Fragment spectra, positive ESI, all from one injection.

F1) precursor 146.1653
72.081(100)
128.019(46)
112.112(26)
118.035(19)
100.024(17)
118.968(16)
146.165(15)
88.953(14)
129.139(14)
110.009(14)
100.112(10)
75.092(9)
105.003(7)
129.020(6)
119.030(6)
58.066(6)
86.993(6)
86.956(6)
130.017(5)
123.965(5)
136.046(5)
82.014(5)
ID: Likely spermidine, NCCCCNCCCN (C7H19N3, [M+H]+). Much of the strong signal is not assigned to this ion. Retention 33 s.

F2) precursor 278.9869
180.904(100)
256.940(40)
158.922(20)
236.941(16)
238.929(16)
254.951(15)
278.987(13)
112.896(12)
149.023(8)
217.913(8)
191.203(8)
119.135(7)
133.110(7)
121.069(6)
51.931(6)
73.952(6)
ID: Composition C6H12KN2O4S2+; not identified further. Another ion of the same compound would help confirm this. Retention 38 s.

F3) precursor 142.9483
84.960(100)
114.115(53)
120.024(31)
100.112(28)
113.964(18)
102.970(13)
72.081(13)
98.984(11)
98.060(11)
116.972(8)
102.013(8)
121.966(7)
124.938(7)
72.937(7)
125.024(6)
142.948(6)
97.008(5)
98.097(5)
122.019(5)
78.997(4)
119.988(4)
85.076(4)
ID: No formula scored well. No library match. Retention 40 s.

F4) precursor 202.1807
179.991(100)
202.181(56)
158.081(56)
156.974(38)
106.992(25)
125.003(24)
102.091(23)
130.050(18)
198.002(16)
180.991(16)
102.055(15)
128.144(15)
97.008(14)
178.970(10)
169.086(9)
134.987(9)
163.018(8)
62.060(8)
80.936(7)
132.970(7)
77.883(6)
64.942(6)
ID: Ion formula probably C11H24NO2+. This scan alone may not settle the call. Much of the strong signal is not assigned to this ion. Retention 45 s.

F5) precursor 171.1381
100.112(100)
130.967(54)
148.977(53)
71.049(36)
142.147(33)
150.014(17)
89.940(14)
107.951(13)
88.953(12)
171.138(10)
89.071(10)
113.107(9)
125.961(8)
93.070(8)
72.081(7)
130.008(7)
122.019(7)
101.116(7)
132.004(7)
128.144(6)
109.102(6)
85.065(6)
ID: Ion C10H19O2+, likely [M+H]+ of C10H18O2; structure open. Much of the strong signal is not assigned to this ion. Retention 194 s.

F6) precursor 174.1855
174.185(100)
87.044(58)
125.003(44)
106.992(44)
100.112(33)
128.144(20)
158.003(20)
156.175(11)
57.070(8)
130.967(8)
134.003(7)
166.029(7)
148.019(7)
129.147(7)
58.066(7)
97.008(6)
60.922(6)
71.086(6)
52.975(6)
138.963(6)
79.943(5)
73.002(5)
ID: Ion C10H24NO+, likely [M+H]+ of C10H23NO; structure open. Retention 233 s.

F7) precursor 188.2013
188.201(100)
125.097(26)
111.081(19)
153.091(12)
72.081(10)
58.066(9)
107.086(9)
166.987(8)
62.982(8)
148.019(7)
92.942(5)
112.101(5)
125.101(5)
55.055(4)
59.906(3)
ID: Ion C11H26NO+, likely [M+H]+ of C11H25NO; structure open. Retention 237 s.

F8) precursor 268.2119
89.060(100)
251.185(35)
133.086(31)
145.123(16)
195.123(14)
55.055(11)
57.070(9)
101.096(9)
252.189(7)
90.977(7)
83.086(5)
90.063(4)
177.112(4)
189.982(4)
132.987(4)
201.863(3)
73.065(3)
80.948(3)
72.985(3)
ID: Likely Tetraethyleneglycol monobutyl ether, CCCCOCCOCCOCCOCCO (C12H26O5, [M+NH4]+). Retention 245 s.
Peak assignments: 55.055 = C4H7+; 57.070 = C4H9+; 83.086 = C6H11+ loss of C6H19NO5; 89.060 = C4H9O2+ loss of C8H21NO3; 101.096 = C6H13O+ loss of C6H17NO4; 133.086 = C6H13O3+ loss of C6H17NO2; 145.123 = C8H17O2+ loss of C4H13NO3; 195.123 = C8H19O5+ loss of C4H11N; 251.185 = C12H27O5+ loss of NH3
Chance of each structure for C12H26O5 [M+NH4]+: Tetraethyleneglycol monobutyl ether, CCCCOCCOCCOCCOCCO (0.89); none of these (0.11)

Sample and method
Acquired on: Q Exactive
Study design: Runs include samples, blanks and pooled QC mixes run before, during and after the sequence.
Study: Laboratory UC Berkeley Metabolomics
